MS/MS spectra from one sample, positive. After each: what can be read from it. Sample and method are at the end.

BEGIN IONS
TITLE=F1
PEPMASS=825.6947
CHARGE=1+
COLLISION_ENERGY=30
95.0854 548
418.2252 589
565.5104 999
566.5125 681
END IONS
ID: Composition C51H94NaO6+; not identified further. Another ion of the same compound would help confirm this. Some main peaks are unassigned, so the spectrum may be mixed. The spectrum may be mixed. Observed at 20.9 min.

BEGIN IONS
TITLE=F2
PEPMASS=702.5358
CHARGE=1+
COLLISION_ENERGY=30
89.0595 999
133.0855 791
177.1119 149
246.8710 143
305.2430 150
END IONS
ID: Small ions: 133.0855 C6H13O3+, 89.0595 C4H9O2+. No confident formula. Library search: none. Observed at 20.9 min.

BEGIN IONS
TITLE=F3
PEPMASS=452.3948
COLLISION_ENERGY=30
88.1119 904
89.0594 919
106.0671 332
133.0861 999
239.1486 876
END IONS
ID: Tentative composition C24H54NO6+. Class: Organooxygen compounds. Observed at 20.9 min.
Annotated peaks: 239.1486: C10H23O6+

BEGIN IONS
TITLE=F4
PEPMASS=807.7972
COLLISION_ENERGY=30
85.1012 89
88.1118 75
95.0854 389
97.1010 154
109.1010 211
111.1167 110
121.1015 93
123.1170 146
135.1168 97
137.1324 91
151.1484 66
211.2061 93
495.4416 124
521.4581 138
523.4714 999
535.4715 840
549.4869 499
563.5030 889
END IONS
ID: Small ions: 137.1324 C10H17+, 135.1168 C10H15+, 123.1170 C9H15+, 111.1167 C8H15+, 109.1010 C8H13+, 97.1010 C7H13+, 95.0854 C7H11+, 88.1118 C5H14N+, 85.1012 C6H13+. No confident formula. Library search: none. Observed at 20.9 min.

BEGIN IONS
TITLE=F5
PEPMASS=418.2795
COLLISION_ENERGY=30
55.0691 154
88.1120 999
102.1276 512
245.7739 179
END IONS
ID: Tentative composition C21H40NO7+. A better scan would help confirm this. Observed at 20.9 min.
Annotated peaks: 88.1120: C5H14N+; 102.1276: C6H16N+

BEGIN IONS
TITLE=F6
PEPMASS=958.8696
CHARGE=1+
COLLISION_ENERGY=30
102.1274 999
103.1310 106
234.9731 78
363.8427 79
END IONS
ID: Tentative composition C61H114NO6+. What was isolated is the M+2 isotope of that ion. Observed at 20.9 min.

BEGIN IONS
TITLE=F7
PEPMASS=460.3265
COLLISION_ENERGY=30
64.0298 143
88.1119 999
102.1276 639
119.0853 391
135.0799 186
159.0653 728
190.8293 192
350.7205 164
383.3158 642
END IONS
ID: Candidate ion formulas, none certain: C24H46NO7+ (score 0.83, explains 79%). Under C24H46NO7+: peaks explained: 383.3158 C23H43O4+, 159.0653 C7H11O4+, 135.0799 C9H11O+, 119.0853 C9H11+. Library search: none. The spectrum may be mixed. Observed at 20.9 min.

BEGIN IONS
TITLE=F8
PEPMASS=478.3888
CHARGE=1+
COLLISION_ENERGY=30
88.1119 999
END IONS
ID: Tentative composition C29H52NO4+. Class: Steroids and steroid derivatives. Observed at 20.9 min.
Annotated peaks: 88.1119: C5H14N+

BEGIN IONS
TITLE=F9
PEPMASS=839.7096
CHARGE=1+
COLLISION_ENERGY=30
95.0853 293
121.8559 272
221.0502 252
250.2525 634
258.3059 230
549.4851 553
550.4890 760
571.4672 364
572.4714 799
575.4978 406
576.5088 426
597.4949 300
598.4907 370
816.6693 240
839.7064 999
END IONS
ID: Composition C52H96NaO6+; not identified further. Another ion of the same compound would help confirm this. Observed at 20.9 min.

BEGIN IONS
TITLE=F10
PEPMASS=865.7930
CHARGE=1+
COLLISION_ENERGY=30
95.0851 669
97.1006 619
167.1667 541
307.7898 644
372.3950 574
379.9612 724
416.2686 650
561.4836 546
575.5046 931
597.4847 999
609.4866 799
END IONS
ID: Composition C53H105N2O6+; not identified further. Another ion of the same compound would help confirm this. Observed at 20.9 min.

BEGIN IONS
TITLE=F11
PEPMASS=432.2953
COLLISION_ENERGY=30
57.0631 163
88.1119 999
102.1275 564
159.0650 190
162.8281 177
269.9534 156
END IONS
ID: Tentative composition C22H42NO7+. Observed at 20.9 min.
Annotated peaks: 88.1119: C5H14N+; 102.1275: C6H16N+; 159.0650: C7H11O4+
Possible structures for C22H38O7 [M+NH4]+ (probability): Ascorbyl palmitate, CCCCCCCCCCCCCCCC(=O)OCC(O)C1OC(=O)C(O)=C1O: 14%; other: 86%

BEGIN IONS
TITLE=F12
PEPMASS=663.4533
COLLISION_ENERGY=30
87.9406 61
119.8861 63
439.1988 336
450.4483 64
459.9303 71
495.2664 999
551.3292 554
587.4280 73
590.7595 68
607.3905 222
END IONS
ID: [M+H]+ of C42H63O4P, probably Tris(2,4-di-tert-butylphenyl)phosphate, CC(C)(C)c1ccc(OP(=O)(Oc2ccc(C(C)(C)C)cc2C(C)(C)C)Oc2ccc(C(C)(C)C)cc2C(C)(C)C)c(C(C)(C)C)c1. Class: Organic phosphoric acids and derivatives. Observed at 20.9 min.
Annotated peaks: 495.2664: C30H40O4P+; 607.3905: C38H56O4P+ (C4H8 lost)
Possible structures for C42H63O4P [M+H]+ (probability): Tris(2,4-di-tert-butylphenyl)phosphate, CC(C)(C)c1ccc(OP(=O)(Oc2ccc(C(C)(C)C)cc2C(C)(C)C)Oc2ccc(C(C)(C)C)cc2C(C)(C)C)c(C(C)(C)C)c1: 79%; tris(3,5-ditert-butylphenyl) phosphate, CC(C)(C)c1cc(OP(=O)(Oc2cc(C(C)(C)C)cc(C(C)(C)C)c2)Oc2cc(C(C)(C)C)cc(C(C)(C)C)c2)cc(C(C)(C)C)c1: 4%; other: 17%

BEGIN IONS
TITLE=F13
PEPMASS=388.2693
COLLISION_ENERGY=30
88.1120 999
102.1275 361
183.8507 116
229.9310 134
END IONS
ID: Tentative composition C20H38NO6+. Another ion of the same compound would help confirm this. Observed at 20.9 min.
Annotated peaks: 88.1120: C5H14N+; 102.1275: C6H16N+

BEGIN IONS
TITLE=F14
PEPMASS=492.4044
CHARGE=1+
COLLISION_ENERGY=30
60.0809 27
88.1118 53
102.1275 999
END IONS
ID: Tentative composition C30H54NO4+. Observed at 20.9 min.
Annotated peaks: 88.1118: C5H14N+; 102.1275: C6H16N+

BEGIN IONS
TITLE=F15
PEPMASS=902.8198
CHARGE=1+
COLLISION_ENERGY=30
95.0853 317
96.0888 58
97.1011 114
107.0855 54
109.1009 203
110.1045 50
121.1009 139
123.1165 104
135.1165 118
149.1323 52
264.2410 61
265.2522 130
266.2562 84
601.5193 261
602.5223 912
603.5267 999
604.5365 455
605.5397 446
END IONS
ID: Composition C57H108NO6+; not identified further. A better scan would help confirm this. Observed at 20.9 min.

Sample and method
Organism: Caenorhabditis elegans
MS platform: Thermo Orbitrap ID-X Tribrid
Study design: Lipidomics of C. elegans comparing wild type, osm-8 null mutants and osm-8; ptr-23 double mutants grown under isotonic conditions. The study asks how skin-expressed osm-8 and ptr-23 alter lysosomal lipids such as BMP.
Run details: method: positive mode lipidomics, C18; time: day 1 adult; medium: NGM plates with OP50, 51 mM NaCl; genotype: osm-8(dr170) mutant; material: whole worms (day 1 adults)
Project: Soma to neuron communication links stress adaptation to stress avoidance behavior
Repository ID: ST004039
